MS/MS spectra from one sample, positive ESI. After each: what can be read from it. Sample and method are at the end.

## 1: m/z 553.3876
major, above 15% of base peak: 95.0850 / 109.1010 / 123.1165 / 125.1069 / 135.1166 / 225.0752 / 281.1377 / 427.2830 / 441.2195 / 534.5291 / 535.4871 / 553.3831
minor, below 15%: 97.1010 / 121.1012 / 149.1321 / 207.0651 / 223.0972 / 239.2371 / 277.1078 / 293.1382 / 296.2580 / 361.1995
Likely formula C35H52O5 ([M+H]+, ion C35H53O5+). Retention time: 871 s.
Peak assignments: 553.3831 C35H53O5+ (precursor) | 427.2830 C27H39O4+ | 361.1995 C21H29O5+ | 293.1382 C16H21O5+ | 281.1377 C15H21O5+ | 239.2371 C16H31O+ | 225.0752 C11H13O5+ | 207.0651 C11H11O4+ | 149.1321 C11H17+ | 135.1166 C10H15+ | 123.1165 C9H15+ | 121.1012 C9H13+ | 109.1010 C8H13+ | 97.1010 C7H13+ | 95.0850 C7H11+

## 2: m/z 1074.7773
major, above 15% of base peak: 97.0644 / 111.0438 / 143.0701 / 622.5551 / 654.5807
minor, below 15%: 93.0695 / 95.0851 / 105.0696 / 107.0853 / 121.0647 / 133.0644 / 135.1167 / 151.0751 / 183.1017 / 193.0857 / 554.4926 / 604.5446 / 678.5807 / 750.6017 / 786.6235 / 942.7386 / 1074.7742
Fragments with one fitting formula: 143.0701 C7H11O3+, 111.0438 C6H7O2+. Retention time: 875 s.

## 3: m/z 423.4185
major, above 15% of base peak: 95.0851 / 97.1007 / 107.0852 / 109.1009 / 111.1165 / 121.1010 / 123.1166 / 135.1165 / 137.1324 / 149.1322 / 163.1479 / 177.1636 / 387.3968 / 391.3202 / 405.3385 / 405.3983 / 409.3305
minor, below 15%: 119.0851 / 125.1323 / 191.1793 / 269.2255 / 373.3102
Losses from the precursor: 2 H2O to 387.3968. Fragments with one fitting formula: 163.1479 C12H19+, 149.1322 C11H17+, 137.1324 C10H17+, 135.1165 C10H15+, 125.1323 C9H17+, 123.1166 C9H15+, 121.1010 C9H13+, 119.0851 C9H11+, 111.1165 C8H15+, 109.1009 C8H13+, 107.0852 C8H11+, 97.1007 C7H13+, 95.0851 C7H11+. Retention time: 865 s.

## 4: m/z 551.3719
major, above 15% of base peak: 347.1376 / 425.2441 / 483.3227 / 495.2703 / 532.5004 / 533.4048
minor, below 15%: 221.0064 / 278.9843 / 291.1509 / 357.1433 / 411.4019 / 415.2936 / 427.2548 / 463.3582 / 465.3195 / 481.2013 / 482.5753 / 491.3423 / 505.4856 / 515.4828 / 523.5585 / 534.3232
Best ion formula, uncertain: C35H51O5+. This scan alone may not settle the call. Some main peaks are unassigned, so the spectrum may be mixed. Retention time: 863 s.

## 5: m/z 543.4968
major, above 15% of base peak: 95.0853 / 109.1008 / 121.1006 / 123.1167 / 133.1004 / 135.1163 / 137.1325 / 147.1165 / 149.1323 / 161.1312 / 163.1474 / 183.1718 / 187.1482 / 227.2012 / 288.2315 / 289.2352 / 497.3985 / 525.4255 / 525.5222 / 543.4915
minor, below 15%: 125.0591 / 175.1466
Fragments with one fitting formula: 163.1474 C12H19+, 161.1312 C12H17+, 149.1323 C11H17+, 147.1165 C11H15+, 137.1325 C10H17+, 135.1163 C10H15+, 133.1004 C10H13+, 123.1167 C9H15+, 121.1006 C9H13+, 109.1008 C8H13+, 95.0853 C7H11+. Retention time: 878 s.

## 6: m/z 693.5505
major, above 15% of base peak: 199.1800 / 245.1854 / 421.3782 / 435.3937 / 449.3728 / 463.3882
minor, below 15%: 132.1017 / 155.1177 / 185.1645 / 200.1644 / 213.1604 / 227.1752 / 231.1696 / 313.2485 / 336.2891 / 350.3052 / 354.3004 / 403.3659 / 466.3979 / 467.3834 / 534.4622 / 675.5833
Formula candidates: C37H78N2O7P+ (score 0.28, explains 96%). Fragments with one fitting formula: 132.1017 C6H14NO2+. Retention time: 867 s.

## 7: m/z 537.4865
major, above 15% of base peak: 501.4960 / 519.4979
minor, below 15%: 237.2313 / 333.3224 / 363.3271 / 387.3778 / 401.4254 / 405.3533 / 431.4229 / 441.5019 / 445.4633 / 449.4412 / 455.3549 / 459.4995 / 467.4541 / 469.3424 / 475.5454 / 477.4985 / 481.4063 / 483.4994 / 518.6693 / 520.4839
Composition C34H65O4+; not identified further. This scan alone may not settle the call. Some main peaks are unassigned, so the spectrum may be mixed. Retention time: 876 s.

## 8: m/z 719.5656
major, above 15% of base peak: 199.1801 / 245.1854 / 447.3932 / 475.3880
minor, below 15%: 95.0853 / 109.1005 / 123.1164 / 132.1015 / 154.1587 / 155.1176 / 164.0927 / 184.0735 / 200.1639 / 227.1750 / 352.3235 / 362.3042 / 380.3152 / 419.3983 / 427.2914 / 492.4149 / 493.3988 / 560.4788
Formula candidates: C39H80N2O7P+ (score 0.21, explains 95%). Fragments with one fitting formula: 132.1015 C6H14NO2+. Retention time: 868 s.

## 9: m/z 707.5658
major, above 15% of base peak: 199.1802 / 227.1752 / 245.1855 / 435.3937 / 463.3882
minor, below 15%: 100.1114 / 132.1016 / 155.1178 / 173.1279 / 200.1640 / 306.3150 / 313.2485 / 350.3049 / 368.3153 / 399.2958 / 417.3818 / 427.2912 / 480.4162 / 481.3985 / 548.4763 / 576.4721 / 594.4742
Formula candidates: C38H80N2O7P+ (score 0.37, explains 100%). Fragments with one fitting formula: 132.1016 C6H14NO2+. Retention time: 885 s.

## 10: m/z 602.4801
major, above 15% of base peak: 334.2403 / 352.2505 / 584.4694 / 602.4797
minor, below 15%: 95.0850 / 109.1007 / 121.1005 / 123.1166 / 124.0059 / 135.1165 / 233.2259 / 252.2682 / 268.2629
Best ion formula, uncertain: C34H68NO5S+. This scan alone may not settle the call. Retention time: 879 s.
Peak assignments: 602.4797 C34H68NO5S+ (precursor) | 584.4694 C34H66NO4S+ (H2O lost) | 352.2505 C17H38NO4S+ | 334.2403 C17H36NO3S+ | 124.0059 C2H6NO3S+

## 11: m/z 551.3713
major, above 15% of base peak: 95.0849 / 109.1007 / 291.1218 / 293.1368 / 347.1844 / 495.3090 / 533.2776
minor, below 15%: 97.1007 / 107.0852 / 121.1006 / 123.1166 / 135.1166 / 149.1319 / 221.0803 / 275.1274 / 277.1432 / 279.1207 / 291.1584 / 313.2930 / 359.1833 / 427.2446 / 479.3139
Losses from the precursor: C4H8 to 495.3090. Fragments with one fitting formula: 149.1319 C11H17+, 135.1166 C10H15+, 123.1166 C9H15+, 121.1006 C9H13+, 109.1007 C8H13+, 107.0852 C8H11+, 97.1007 C7H13+, 95.0849 C7H11+. Retention time: 884 s.

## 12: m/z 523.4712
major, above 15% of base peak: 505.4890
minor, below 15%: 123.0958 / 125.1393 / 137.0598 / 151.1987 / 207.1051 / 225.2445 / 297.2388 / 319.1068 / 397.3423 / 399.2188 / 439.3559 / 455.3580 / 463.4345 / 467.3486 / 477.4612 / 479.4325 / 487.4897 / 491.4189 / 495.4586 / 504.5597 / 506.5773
Composition C33H63O4+; not identified further. This scan alone may not settle the call. Retention time: 880 s.

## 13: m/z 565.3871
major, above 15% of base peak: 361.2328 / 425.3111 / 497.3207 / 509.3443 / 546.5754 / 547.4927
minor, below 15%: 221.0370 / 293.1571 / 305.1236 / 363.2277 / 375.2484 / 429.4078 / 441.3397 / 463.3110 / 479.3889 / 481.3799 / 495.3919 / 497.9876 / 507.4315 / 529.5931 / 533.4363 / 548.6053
Best ion formula, uncertain: C36H53O5+. This scan alone may not settle the call. Some main peaks are unassigned, so the spectrum may be mixed. Retention time: 869 s.

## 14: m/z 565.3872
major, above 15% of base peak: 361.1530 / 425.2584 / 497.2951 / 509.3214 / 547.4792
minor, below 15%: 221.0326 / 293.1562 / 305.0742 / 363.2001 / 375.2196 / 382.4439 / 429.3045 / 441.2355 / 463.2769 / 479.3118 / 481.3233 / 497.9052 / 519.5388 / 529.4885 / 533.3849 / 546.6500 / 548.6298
Best ion formula, uncertain: C36H53O5+. This scan alone may not settle the call. Some main peaks are unassigned, so the spectrum may be mixed. Retention time: 877 s.

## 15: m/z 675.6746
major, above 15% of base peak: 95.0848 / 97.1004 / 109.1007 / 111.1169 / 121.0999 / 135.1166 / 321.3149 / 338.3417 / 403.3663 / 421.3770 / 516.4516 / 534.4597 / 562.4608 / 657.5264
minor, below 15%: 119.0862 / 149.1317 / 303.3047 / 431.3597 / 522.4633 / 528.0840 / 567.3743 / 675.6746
Best ion formula, uncertain: C44H87N2O2+. This ion alone may not settle the call. Retention time: 860 s.
Peak assignments: 675.6746 C44H87N2O2+ (precursor) | 421.3770 C26H49N2O2+ | 338.3417 C22H44NO+ | 321.3149 C22H41O+ | 303.3047 C22H39+ | 149.1317 C11H17+ | 135.1166 C10H15+ | 121.0999 C9H13+ | 119.0862 C9H11+ | 111.1169 C8H15+ | 109.1007 C8H13+ | 97.1004 C7H13+ | 95.0848 C7H11+

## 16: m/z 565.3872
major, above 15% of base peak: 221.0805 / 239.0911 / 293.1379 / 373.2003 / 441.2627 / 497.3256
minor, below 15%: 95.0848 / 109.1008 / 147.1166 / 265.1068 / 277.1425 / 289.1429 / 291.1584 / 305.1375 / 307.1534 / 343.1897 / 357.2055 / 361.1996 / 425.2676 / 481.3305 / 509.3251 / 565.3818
Likely formula C36H52O5 ([M+H]+, ion C36H53O5+). Retention time: 876 s.
Peak assignments: 565.3818 C36H53O5+ (precursor) | 509.3251 C32H45O5+ (C4H8 lost) | 497.3256 C31H45O5+ (C5H8 lost) | 481.3305 C31H45O4+ (C5H8O lost) | 441.2627 C27H37O5+ | 425.2676 C27H37O4+ | 373.2003 C22H29O5+ | 361.1996 C21H29O5+ | 357.2055 C22H29O4+ | 343.1897 C21H27O4+ | 307.1534 C17H23O5+ | 305.1375 C17H21O5+ | 293.1379 C16H21O5+ | 291.1584 C17H23O4+ | 289.1429 C17H21O4+ | 277.1425 C16H21O4+ | 265.1068 C14H17O5+ | 239.0911 C12H15O5+ | 221.0805 C12H13O4+ | 147.1166 C11H15+ | 109.1008 C8H13+ | 95.0848 C7H11+
Structure candidates for C36H52O5 [M+H]+, most likely first: CCC(C)C(=O)C12C(=O)C3=C(OC(C)(C)C4OC34)C(CC=C(C)C)(CC(CC=C(C)C)C1(C)CCC=C(C)C)C2=O (in silico), p=14% | none of these, p=86%

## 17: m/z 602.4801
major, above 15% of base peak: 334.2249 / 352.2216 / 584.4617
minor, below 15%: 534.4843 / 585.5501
Best ion formula, uncertain: C34H68NO5S+. This scan alone may not settle the call. Some main peaks are unassigned, so the spectrum may be mixed. Retention time: 879 s.

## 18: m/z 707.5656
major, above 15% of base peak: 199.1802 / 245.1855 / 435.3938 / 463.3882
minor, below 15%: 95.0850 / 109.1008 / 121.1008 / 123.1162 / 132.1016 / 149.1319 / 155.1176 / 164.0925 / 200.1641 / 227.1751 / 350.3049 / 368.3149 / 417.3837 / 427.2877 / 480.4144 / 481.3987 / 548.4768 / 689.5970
Formula candidates: C38H80N2O7P+ (score 0.11, explains 95%). Fragments with one fitting formula: 132.1016 C6H14NO2+. Retention time: 877 s.

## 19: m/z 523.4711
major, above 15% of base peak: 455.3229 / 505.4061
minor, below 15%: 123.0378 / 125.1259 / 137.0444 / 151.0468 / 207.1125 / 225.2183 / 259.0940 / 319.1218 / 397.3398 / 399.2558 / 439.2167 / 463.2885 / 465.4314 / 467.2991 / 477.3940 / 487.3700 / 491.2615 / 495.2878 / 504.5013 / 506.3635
Composition C33H63O4+; not identified further. This scan alone may not settle the call. Retention time: 867 s.

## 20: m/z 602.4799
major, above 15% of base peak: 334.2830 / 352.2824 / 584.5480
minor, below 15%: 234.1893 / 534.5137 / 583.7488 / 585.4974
Best ion formula, uncertain: C34H68NO5S+. This scan alone may not settle the call. Retention time: 871 s.

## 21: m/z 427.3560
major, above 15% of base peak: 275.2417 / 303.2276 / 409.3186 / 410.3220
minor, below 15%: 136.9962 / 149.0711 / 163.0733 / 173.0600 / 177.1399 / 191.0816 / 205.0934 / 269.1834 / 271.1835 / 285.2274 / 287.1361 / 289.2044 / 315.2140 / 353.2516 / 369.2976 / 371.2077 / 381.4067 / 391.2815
Best ion formula, uncertain: C29H47O2+. This scan alone may not settle the call. Some main peaks are unassigned, so the spectrum may be mixed. Retention time: 880 s.

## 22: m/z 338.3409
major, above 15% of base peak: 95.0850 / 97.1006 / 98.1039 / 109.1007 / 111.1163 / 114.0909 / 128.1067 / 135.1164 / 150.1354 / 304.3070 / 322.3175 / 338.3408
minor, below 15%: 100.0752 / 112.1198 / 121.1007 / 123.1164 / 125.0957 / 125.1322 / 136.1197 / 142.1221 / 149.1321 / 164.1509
Composition C22H44NO+; not identified further. Retention time: 866 s.

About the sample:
Source given for the study: soil microbial community
Mass spectrometer: LTQ Orbitrap Velos Pro
This injection: treatment: dry soil, no rewetting; material: arid grassland soil; time: 0 min after wet-up; method: LC-MS/MS positive mode, reversed-phase lipidomics
Data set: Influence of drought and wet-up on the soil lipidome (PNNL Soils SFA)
Keywords: soil lipidomics, drought, wet-up
